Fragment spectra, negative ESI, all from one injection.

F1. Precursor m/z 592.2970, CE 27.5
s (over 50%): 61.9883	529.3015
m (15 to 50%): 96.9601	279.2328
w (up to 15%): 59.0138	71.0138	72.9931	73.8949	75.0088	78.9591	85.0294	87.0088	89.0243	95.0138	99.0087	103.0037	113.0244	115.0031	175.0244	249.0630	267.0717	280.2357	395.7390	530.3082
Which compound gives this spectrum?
Small ions: 113.0244 C5H5O3-, 99.0087 C4H3O3-, 85.0294 C4H5O2-, 75.0088 C2H3O3-, 71.0138 C3H3O2-, 59.0138 C2H3O2-. No confident formula. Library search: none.

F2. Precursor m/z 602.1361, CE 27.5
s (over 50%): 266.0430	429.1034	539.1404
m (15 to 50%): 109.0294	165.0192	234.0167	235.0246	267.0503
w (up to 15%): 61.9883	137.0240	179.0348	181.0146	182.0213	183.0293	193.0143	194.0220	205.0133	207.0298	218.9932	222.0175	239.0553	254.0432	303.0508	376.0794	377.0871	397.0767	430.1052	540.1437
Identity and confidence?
Small ions: 109.0294 C6H5O2-. No confident formula. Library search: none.

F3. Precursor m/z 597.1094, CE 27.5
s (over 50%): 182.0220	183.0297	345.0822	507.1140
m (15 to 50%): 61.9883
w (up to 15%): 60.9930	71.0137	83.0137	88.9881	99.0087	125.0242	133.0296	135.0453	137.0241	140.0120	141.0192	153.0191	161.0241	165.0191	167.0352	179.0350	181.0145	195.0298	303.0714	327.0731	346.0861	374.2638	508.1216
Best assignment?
Tentative composition C25H25O17-.
Peak assignments: 88.9881 C2HO4- | 137.0241 C7H5O3- | 141.0192 C6H5O4- | 153.0191 C7H5O4- | 161.0241 C9H5O3- | 165.0191 C8H5O4- | 167.0352 C8H7O4- | 181.0145 C8H5O5- | 182.0220 C8H6O5-• | 183.0297 C8H7O5- | 345.0822 C14H17O10- | 507.1140 C23H23O13- (C2H2O4 lost)

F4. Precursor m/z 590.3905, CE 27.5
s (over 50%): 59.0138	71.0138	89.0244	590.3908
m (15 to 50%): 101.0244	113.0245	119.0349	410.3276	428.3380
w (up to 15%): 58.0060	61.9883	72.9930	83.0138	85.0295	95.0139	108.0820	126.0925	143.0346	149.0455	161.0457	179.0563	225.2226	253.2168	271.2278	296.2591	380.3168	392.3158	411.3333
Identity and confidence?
Probably HexCer 24:1;O4, C30H57NO10, as [M-H]-.
Peak assignments: 59.0138 C2H3O2- | 71.0138 C3H3O2- | 72.9930 C2HO3- | 83.0138 C4H3O2- | 85.0295 C4H5O2- | 89.0244 C3H5O3- | 95.0139 C5H3O2- | 101.0244 C4H5O3- | 113.0245 C5H5O3- | 119.0349 C4H7O4- | 126.0925 C7H12NO- | 143.0346 C6H7O4- | 161.0457 C6H9O5- | 179.0563 C6H11O6- | 225.2226 C15H29O- | 271.2278 C16H31O3- | 296.2591 C18H34NO2- | 410.3276 C24H44NO4- | 428.3380 C24H46NO5- | 590.3908 C30H56NO10- precursor

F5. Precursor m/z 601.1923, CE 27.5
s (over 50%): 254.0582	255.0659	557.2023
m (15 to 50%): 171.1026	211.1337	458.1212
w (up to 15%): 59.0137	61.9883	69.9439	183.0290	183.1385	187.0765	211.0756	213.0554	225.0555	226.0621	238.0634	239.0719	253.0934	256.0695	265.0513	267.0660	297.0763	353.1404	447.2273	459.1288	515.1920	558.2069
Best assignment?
Tentative composition C30H33O13-.
Peak assignments: 171.1026 C9H15O3- | 211.1337 C12H19O3- | 225.0555 C14H9O3- | 239.0719 C15H11O3- | 254.0582 C15H10O4-• | 255.0659 C15H11O4- | 353.1404 C21H21O5- | 458.1212 C23H22O10-• | 459.1288 C23H23O10- | 557.2023 C29H33O11- (CO2 lost)

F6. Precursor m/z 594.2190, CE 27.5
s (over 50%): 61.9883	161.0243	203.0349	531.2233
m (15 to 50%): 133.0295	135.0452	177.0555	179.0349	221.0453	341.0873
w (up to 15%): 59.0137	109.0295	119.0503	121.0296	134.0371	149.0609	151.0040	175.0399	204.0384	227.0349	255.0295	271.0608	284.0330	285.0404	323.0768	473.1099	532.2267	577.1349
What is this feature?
Tentative composition C28H36NO13-.
Peak assignments: 109.0295 C6H5O2- | 133.0295 C8H5O2- | 135.0452 C8H7O2- | 149.0609 C9H9O2- | 161.0243 C9H5O3- | 175.0399 C10H7O3- | 177.0555 C10H9O3- | 179.0349 C9H7O4- | 203.0349 C11H7O4- | 221.0453 C11H9O5- | 271.0608 C15H11O5- | 285.0404 C15H9O6- | 323.0768 C15H15O8- | 341.0873 C15H17O9-

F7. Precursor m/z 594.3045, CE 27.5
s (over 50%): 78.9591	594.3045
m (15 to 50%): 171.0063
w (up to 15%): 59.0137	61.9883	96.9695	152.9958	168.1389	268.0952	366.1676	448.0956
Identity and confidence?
Candidate ion formulas, none certain: C27H49NO11P- (score 0.84, explains 91%). The first would be C27H50NO11P as [M-H]-. If C27H49NO11P-: fragment formulas: 268.0952 C9H19NO6P-, 171.0063 C3H8O6P-, 152.9958 C3H6O5P-, 96.9695 H2O4P-, 78.9591 O3P-. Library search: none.

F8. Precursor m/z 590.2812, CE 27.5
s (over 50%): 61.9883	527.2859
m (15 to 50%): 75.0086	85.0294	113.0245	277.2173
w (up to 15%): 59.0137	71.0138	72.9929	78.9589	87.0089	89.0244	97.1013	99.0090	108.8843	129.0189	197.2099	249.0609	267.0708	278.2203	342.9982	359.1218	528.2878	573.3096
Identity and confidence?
Tentative composition C27H44NO13-.
Peak assignments: 59.0137 C2H3O2- | 71.0138 C3H3O2- | 72.9929 C2HO3- | 75.0086 C2H3O3- | 85.0294 C4H5O2- | 87.0089 C3H3O3- | 89.0244 C3H5O3- | 99.0090 C4H3O3- | 113.0245 C5H5O3- | 277.2173 C18H29O2-

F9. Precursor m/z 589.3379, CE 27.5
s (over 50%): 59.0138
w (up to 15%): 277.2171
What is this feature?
Tentative composition C33H49O9-.
Peak assignments: 59.0138 C2H3O2- | 277.2171 C18H29O2-

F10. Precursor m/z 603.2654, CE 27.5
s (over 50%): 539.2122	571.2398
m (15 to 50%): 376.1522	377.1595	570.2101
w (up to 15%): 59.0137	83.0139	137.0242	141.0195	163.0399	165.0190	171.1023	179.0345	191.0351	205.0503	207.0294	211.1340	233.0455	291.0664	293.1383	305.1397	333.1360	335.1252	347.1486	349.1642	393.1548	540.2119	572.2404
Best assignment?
Losses from the precursor: CH4O to 571.2398. Small ions: 83.0139 C4H3O2-. No confident formula. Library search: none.

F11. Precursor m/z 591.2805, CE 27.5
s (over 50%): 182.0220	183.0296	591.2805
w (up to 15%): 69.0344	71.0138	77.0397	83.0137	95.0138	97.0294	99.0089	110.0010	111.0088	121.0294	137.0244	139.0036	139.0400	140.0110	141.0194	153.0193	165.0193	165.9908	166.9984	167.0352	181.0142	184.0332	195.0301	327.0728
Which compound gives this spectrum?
Tentative composition C31H43O11-.
Peak assignments: 137.0244 C7H5O3- | 153.0193 C7H5O4- | 165.0193 C8H5O4- | 181.0142 C8H5O5- | 182.0220 C8H6O5-• | 183.0296 C8H7O5- | 591.2805 C31H43O11- precursor

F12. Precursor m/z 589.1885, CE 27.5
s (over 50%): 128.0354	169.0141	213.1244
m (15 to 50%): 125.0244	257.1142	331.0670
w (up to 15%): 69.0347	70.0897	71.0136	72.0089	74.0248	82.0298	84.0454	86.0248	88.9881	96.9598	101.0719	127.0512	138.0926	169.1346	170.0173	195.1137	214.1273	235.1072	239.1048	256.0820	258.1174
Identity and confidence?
Candidate ion formulas, none certain: C24H33N2O15- (score 0.54, explains 95%). The first would be C24H34N2O15 as [M-H]-. If C24H33N2O15-: assigned ions: 331.0670 C13H15O10-, 257.1142 C11H17N2O5-, 213.1244 C10H17N2O3-, 195.1137 C10H15N2O2-, 169.1346 C9H17N2O-, 169.0141 C7H5O5-, 128.0354 C5H6NO3-, 127.0512 C5H7N2O2-, 125.0244 C6H5O3-, 84.0454 C4H6NO-, 82.0298 C4H4NO-, 74.0248 C2H4NO2-. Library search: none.

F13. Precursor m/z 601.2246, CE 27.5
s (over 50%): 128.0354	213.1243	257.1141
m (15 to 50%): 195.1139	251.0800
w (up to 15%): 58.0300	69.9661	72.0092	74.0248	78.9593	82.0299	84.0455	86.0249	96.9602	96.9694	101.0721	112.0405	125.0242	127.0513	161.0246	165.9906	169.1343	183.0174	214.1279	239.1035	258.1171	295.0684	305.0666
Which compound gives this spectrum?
Small ions: 128.0354 C5H6NO3-, 127.0513 C5H7N2O2-, 84.0455 C4H6NO-, 82.0299 C4H4NO-, 74.0248 C2H4NO2-. Candidate ion formulas, none certain: C26H37N2O14- (score 0.28, explains 91%). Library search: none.

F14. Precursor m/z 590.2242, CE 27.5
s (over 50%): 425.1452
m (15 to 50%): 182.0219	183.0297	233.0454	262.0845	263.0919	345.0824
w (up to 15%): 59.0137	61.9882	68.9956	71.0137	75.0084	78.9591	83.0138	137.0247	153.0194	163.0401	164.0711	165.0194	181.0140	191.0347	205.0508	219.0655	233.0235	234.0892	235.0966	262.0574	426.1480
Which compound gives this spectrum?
Candidate ion formulas, none certain: C29H36NO12- (score 0.89, explains 93%). The first would be C29H37NO12 as [M-H]-. If C29H36NO12-: fragments: 425.1452 C20H25O10-, 345.0824 C14H17O10-, 263.0919 C14H15O5-, 233.0454 C12H9O5-, 205.0508 C11H9O4-, 191.0347 C10H7O4-, 183.0297 C8H7O5-, 165.0194 C8H5O4-, 163.0401 C9H7O3-, 83.0138 C4H3O2-. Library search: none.

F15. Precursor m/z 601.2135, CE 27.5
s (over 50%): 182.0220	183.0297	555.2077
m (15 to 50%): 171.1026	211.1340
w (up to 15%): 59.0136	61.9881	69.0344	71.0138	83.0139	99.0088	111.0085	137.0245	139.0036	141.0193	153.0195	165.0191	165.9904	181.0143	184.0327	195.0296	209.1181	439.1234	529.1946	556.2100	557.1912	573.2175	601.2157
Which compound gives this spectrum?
Tentative composition C27H37O15-.
Peak assignments: 137.0245 C7H5O3- | 141.0193 C6H5O4- | 153.0195 C7H5O4- | 165.0191 C8H5O4- | 171.1026 C9H15O3- | 181.0143 C8H5O5- | 182.0220 C8H6O5-• | 183.0297 C8H7O5- | 211.1340 C12H19O3- | 529.1946 C24H33O13- (C3H4O2 lost) | 555.2077 C26H35O13- (CH2O2 lost) | 573.2175 C26H37O14- (CO lost) | 601.2157 C27H37O15- precursor

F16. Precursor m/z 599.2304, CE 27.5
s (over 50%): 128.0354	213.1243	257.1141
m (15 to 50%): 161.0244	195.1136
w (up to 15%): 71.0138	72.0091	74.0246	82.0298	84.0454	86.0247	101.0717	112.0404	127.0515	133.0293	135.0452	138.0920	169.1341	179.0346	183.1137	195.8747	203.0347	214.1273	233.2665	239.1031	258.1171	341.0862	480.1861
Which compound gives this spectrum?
Small ions: 128.0354 C5H6NO3-, 127.0515 C5H7N2O2-, 84.0454 C4H6NO-, 82.0298 C4H4NO-, 74.0246 C2H4NO2-. No confident formula. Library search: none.

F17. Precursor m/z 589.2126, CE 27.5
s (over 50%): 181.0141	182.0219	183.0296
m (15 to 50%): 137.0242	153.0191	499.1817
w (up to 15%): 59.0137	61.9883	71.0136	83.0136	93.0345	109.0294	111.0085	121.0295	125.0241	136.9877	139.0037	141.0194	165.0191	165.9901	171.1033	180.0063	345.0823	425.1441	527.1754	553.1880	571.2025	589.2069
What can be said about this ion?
Likely formula C26H38O15 ([M-H]-, ion C26H37O15-).
Peak assignments: 59.0137 C2H3O2- | 83.0136 C4H3O2- | 109.0294 C6H5O2- | 111.0085 C5H3O3- | 137.0242 C7H5O3- | 141.0194 C6H5O4- | 153.0191 C7H5O4- | 165.0191 C8H5O4- | 171.1033 C9H15O3- | 181.0141 C8H5O5- | 182.0219 C8H6O5-• | 183.0296 C8H7O5- | 345.0823 C14H17O10- | 499.1817 C23H31O12- (C3H6O3 lost) | 571.2025 C26H35O14- (H2O lost)

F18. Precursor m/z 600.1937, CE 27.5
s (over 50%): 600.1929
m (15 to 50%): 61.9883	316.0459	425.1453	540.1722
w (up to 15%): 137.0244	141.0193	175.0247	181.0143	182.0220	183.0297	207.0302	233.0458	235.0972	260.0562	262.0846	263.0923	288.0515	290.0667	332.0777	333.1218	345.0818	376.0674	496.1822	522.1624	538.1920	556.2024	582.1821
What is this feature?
Losses from the precursor: C2H4O2 to 540.1722. Candidate ion formulas, none certain: C26H34NO15- (score 0.85, explains 96%); C30H36NO8P2- (score 0.13, explains 100%). If C26H34NO15-: fragment formulas: 582.1821 C26H32NO14-, 556.2024 C25H34NO13-, 540.1722 C24H30NO13-, 522.1624 C24H28NO12-, 496.1822 C23H30NO11-, 425.1453 C20H25O10-, 376.0674 C17H14NO9-, 332.0777 C16H14NO7-, 316.0459 C15H10NO7-, 290.0667 C14H12NO6-, 288.0515 C14H10NO6-, 263.0923 C14H15O5-, 260.0562 C13H10NO5-, 235.0972 C13H15O4-, 233.0458 C12H9O5-, 207.0302 C10H7O5-, 183.0297 C8H7O5-, 181.0143 C8H5O5-, 175.0247 C6H7O6-, 141.0193 C6H5O4-, 137.0244 C7H5O3-. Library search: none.

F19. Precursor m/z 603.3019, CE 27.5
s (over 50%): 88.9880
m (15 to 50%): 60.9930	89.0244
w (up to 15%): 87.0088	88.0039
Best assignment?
Candidate ion formulas, none certain: C29H47O13- (score 0.89, explains 92%). If C29H47O13-: main product ions: 89.0244 C3H5O3-, 88.9880 C2HO4-, 60.9930 CHO3-. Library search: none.

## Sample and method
Species named by the depositors: Pleuropterus multiflorus
Instrument: Q Exactive
Data set: Reference metabolome of Pleuropterus multiflorus, several tissues, redundant spectra removed
